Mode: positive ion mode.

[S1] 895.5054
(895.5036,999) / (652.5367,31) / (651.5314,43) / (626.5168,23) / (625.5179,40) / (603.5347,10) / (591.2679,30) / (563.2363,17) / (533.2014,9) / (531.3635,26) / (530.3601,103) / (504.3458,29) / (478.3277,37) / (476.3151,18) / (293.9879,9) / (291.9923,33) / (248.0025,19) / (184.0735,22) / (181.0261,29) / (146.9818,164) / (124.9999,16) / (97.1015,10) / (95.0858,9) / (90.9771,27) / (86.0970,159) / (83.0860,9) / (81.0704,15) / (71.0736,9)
By mass alone: 97.1015 C7H13+, 95.0858 C7H11+, 86.0970 C5H12N+, 83.0860 C6H11+, 81.0704 C6H9+. Eluted at 70.0 min.

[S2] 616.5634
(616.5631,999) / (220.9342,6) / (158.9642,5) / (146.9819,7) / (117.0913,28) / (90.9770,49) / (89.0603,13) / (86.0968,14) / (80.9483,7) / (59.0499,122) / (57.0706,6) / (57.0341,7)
By mass alone: 117.0913 C6H13O2+, 89.0603 C4H9O2+, 86.0968 C5H12N+, 59.0499 C3H7O+, 57.0341 C3H5O+. Eluted at 70.1 min.

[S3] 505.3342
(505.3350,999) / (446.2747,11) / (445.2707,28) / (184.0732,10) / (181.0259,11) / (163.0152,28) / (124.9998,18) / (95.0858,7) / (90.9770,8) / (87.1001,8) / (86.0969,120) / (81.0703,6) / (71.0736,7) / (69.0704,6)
By mass alone: 95.0858 C7H11+, 86.0969 C5H12N+, 81.0703 C6H9+. Eluted at 70.1 min.

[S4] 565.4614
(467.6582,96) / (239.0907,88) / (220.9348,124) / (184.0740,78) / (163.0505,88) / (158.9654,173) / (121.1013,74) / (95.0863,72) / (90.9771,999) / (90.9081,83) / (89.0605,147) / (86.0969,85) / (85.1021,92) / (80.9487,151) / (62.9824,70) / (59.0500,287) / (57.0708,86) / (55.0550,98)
By mass alone: 121.1013 C9H13+, 95.0863 C7H11+, 89.0605 C4H9O2+, 86.0969 C5H12N+. Eluted at 70.4 min.

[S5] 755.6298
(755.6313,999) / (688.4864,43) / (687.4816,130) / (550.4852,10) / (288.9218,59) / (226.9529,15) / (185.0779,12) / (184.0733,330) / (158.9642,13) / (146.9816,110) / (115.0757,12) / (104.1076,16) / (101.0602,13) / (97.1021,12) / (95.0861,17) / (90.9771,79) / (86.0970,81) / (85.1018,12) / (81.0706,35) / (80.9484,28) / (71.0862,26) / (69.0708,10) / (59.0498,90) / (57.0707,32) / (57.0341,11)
By mass alone: 95.0861 C7H11+, 86.0970 C5H12N+, 81.0706 C6H9+, 71.0862 C5H11+, 59.0498 C3H7O+. Eluted at 70.4 min.

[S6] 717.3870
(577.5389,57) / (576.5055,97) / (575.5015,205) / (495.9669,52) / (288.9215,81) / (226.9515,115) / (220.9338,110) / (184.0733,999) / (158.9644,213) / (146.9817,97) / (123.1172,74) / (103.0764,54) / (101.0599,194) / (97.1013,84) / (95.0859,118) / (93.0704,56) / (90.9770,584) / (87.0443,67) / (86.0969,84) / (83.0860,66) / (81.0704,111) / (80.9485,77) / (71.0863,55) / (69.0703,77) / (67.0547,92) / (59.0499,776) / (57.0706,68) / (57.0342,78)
By mass alone: 123.1172 C9H15+, 101.0599 C5H9O2+, 97.1013 C7H13+, 95.0859 C7H11+, 93.0704 C7H9+, 87.0443 C4H7O2+, 86.0969 C5H12N+, 83.0860 C6H11+, 81.0704 C6H9+, 69.0703 C5H9+, 67.0547 C5H7+. Eluted at 70.8 min.

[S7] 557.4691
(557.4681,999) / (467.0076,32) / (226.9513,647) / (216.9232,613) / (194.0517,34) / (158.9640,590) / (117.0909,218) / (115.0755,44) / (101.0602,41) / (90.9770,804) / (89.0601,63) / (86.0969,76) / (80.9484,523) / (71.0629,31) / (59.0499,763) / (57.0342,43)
By mass alone: 117.0909 C6H13O2+, 115.0755 C6H11O2+, 101.0602 C5H9O2+, 89.0601 C4H9O2+, 86.0969 C5H12N+, 57.0342 C3H5O+. Eluted at 70.8 min.

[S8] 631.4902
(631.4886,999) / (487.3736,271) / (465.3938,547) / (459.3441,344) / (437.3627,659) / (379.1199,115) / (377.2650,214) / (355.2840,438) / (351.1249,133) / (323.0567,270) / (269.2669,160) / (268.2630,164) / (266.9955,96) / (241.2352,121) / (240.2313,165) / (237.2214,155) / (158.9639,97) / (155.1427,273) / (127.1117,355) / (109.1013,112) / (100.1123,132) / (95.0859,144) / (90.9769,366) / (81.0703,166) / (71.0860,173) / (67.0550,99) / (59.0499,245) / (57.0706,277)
By mass alone: 127.1117 C8H15O+, 109.1013 C8H13+, 100.1123 C6H14N+, 95.0859 C7H11+, 81.0703 C6H9+, 71.0860 C5H11+, 67.0550 C5H7+, 59.0499 C3H7O+. Eluted at 70.9 min.

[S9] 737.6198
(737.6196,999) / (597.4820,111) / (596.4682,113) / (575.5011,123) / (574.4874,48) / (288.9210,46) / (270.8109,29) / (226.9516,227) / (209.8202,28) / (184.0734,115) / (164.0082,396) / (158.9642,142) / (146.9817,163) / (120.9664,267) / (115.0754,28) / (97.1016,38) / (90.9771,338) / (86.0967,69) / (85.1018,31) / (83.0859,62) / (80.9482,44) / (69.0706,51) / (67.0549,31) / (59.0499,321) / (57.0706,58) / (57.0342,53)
By mass alone: 115.0754 C6H11O2+, 97.1016 C7H13+, 86.0967 C5H12N+, 85.1018 C6H13+, 83.0859 C6H11+, 69.0706 C5H9+, 67.0549 C5H7+, 57.0706 C4H9+. Eluted at 70.9 min.

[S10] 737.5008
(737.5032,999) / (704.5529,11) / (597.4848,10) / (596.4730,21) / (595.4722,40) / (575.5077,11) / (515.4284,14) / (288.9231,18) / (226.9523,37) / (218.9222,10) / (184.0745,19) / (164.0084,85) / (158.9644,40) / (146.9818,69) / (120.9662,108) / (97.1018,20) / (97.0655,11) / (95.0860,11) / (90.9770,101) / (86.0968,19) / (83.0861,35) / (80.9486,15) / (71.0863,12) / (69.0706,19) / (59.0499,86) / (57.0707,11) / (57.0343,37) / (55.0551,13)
By mass alone: 97.1018 C7H13+, 97.0655 C6H9O+, 95.0860 C7H11+, 86.0968 C5H12N+, 83.0861 C6H11+, 71.0863 C5H11+, 69.0706 C5H9+. Eluted at 71.0 min.

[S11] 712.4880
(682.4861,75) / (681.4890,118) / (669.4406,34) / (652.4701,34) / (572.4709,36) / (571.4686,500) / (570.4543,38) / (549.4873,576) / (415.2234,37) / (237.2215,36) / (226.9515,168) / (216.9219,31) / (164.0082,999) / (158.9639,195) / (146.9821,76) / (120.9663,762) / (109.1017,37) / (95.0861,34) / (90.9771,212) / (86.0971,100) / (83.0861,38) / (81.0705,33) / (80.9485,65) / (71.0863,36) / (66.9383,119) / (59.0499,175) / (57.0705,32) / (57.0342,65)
Ion C37H72NNaO8P+, likely [M+Na]+ of C37H72NO8P; structure open. Eluted at 71.0 min.

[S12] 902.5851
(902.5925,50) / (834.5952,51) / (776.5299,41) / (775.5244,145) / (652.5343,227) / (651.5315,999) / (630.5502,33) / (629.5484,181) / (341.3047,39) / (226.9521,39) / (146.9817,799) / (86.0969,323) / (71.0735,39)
Tentative composition C49H86NNaO10P+. Another ion of the same compound would help confirm this. Eluted at 71.1 min.

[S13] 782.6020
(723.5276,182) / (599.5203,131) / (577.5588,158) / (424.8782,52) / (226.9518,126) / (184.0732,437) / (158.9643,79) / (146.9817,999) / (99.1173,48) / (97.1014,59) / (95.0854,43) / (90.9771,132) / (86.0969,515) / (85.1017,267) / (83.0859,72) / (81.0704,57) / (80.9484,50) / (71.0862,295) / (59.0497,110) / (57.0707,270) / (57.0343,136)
By mass alone: 97.1014 C7H13+, 86.0969 C5H12N+, 85.1017 C6H13+, 83.0859 C6H11+, 81.0704 C6H9+, 71.0862 C5H11+, 59.0497 C3H7O+. Eluted at 71.1 min.

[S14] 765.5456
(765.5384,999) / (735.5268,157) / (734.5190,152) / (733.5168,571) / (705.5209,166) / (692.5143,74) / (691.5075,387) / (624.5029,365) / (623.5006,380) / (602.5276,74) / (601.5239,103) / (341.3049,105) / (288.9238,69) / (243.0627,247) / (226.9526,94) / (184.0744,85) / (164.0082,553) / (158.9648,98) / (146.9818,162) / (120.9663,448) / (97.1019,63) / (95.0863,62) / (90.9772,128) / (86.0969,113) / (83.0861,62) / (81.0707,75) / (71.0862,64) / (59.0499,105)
By mass alone: 97.1019 C7H13+, 95.0863 C7H11+, 86.0969 C5H12N+, 83.0861 C6H11+, 71.0862 C5H11+. Eluted at 71.2 min.

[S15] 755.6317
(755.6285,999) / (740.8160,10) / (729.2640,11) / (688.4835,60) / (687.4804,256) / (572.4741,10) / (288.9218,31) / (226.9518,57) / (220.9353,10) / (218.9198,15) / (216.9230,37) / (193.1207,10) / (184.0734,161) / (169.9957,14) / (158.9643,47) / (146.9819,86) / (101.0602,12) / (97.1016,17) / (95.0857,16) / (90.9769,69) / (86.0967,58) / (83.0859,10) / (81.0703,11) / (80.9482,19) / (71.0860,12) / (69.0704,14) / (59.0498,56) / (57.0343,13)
By mass alone: 97.1016 C7H13+, 95.0857 C7H11+, 86.0967 C5H12N+, 69.0704 C5H9+, 59.0498 C3H7O+. Eluted at 71.4 min.

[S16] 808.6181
(749.5438,104) / (626.5187,46) / (625.5145,251) / (603.5460,102) / (313.2716,37) / (226.9511,38) / (216.9220,46) / (184.0732,51) / (146.9817,999) <C2H5NaO4P+> / (109.1016,35) / (97.1015,41) <C7H13+> / (95.0860,43) <C7H11+> / (90.9769,39) / (86.0969,424) <C5H12N+> / (85.1017,158) <C6H13+> / (83.0860,47) <C6H11+> / (81.0704,30) / (71.0862,218) <C5H11+> / (69.0706,42) <C5H9+> / (59.0498,38) / (57.0707,221) <C4H9+> / (57.0343,93) <C3H5O+>
Tentative composition C45H88NNaO7P+. Eluted at 71.4 min.

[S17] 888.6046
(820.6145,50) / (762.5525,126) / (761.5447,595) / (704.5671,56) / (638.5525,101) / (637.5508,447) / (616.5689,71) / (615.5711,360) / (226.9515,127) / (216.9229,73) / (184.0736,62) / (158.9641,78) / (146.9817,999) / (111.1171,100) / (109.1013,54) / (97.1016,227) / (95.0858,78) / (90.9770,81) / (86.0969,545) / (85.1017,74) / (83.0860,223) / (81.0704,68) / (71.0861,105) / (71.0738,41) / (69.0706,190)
By mass alone: 111.1171 C8H15+, 109.1013 C8H13+, 97.1016 C7H13+, 95.0858 C7H11+, 86.0969 C5H12N+, 85.1017 C6H13+, 83.0860 C6H11+, 81.0704 C6H9+, 71.0861 C5H11+, 69.0706 C5H9+. Eluted at 71.5 min.

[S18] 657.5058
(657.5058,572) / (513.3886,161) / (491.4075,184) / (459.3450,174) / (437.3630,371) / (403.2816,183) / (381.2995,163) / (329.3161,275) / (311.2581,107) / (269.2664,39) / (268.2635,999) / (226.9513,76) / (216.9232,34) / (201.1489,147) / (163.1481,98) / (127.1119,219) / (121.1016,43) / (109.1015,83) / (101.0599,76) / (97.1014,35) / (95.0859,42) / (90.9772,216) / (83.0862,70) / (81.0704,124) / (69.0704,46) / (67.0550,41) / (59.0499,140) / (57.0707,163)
By mass alone: 163.1481 C12H19+, 127.1119 C8H15O+, 109.1015 C8H13+, 101.0599 C5H9O2+, 83.0862 C6H11+, 81.0704 C6H9+. Eluted at 71.5 min.

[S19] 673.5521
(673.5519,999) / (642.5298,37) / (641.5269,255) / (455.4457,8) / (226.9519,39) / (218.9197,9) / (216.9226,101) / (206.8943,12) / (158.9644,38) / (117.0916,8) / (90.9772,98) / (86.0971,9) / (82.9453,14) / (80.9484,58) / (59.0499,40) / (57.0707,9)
Reads as inorganic or metal-containing ion. Eluted at 71.7 min.

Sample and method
Sample origin: Bathymodiolus gladius
MS platform: Q Exactive
Preparation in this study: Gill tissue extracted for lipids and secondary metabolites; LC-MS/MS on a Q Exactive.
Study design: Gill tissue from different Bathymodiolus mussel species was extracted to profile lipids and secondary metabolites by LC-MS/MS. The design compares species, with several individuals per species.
Material: gill tissue
Dataset: Bathymodiolus comp
Accession: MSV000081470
